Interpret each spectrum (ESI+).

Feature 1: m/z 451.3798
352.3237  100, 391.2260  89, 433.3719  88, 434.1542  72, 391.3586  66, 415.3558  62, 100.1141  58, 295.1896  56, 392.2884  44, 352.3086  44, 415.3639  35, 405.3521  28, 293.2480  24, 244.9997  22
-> Losses from the precursor: H2O to 433.3719, C2H4O2 to 391.3586. No formula scored well. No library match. It comes off at 2.3 min.

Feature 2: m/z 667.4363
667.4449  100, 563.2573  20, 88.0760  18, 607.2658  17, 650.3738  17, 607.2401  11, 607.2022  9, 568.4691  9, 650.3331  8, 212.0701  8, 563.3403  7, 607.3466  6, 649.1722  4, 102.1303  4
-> By mass alone: 88.0760 C4H10NO+. No formula scored well. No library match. It comes off at 3.3 min.

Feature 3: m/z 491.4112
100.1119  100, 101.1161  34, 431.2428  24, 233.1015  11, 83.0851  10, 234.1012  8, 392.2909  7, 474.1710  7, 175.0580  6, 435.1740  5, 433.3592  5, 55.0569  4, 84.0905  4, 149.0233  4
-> By mass alone: 100.1119 C6H14N+, 83.0851 C6H11+. No formula scored well. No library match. It comes off at 3.4 min.

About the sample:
Organism or sample type: Homo sapiens
Clinical group: scleroderma, high risk, normal pulmonary pressures
Treatment: peak exercise
Material: plasma
Method: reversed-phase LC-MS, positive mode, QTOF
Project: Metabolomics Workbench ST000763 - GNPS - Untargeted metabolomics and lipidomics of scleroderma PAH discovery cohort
